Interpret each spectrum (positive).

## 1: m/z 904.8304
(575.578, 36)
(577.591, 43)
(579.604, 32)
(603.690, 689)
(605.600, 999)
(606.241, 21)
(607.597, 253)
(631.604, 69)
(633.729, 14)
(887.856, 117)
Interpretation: Tentative composition C57H110NO6+. RT 29.1 min.

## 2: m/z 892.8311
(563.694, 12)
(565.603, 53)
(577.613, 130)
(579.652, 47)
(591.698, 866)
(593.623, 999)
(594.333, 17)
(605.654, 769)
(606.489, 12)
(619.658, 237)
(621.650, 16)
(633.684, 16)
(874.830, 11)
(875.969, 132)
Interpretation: Ion C56H110NO6+, likely [M+NH4]+ of C56H106O6; structure open. RT 29.1 min.

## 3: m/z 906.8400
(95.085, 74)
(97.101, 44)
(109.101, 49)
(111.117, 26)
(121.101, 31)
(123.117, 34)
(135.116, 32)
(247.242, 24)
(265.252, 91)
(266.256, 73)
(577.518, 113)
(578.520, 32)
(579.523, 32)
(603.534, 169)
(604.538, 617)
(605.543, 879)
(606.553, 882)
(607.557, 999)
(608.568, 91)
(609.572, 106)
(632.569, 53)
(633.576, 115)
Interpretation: Tentative composition C57H110NO6+. The selected precursor is its M+2 isotope peak. RT 29.0 min.

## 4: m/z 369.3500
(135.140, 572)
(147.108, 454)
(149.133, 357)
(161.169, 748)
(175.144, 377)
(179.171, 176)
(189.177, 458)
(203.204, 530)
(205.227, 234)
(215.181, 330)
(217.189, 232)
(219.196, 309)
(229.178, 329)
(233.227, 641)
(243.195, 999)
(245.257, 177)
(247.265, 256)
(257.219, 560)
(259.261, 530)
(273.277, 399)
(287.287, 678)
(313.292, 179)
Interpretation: Tentative composition C27H45+. A better scan would help confirm this. Some main peaks are unassigned, so the spectrum may be mixed. RT 29.0 min.

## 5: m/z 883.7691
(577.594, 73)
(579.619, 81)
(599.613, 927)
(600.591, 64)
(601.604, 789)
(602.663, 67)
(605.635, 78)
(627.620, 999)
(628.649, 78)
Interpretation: Ion formula C55H104NaO6+; adduct and structure open. A better scan would help confirm this. RT 29.0 min.

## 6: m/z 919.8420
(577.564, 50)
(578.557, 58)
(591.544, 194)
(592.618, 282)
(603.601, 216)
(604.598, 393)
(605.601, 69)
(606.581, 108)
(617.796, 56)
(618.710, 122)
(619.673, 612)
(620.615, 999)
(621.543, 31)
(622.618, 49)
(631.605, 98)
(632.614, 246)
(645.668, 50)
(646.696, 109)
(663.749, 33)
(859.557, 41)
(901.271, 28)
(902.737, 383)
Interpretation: Tentative composition C57H111N2O6+. This ion alone may not settle the call. RT 29.1 min.

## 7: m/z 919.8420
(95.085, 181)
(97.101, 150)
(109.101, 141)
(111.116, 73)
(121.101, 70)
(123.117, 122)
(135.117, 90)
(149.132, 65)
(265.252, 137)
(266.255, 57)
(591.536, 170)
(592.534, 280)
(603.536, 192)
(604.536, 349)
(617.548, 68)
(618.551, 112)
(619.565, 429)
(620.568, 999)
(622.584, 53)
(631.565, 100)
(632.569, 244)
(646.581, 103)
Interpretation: Tentative composition C57H111N2O6+. This ion alone may not settle the call. RT 29.1 min.
Fragment ions: 631.565: C41H75O4+ | 619.565: C40H75O4+ | 617.548: C40H73O4+ | 265.252: C18H33O+ | 149.132: C11H17+ | 135.117: C10H15+ | 123.117: C9H15+ | 121.101: C9H13+ | 111.116: C8H15+ | 109.101: C8H13+ | 97.101: C7H13+ | 95.085: C7H11+

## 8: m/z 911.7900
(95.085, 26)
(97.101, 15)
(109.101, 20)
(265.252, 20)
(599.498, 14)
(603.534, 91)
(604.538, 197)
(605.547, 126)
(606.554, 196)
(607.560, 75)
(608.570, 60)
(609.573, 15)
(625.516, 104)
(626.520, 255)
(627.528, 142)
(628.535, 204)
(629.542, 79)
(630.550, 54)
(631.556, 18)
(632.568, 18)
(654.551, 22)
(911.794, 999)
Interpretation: Tentative composition C57H106NaO6+. The selected precursor is its M+2 isotope peak. RT 29.1 min.

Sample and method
Acquired on: LTQ Velos ETD
Sample: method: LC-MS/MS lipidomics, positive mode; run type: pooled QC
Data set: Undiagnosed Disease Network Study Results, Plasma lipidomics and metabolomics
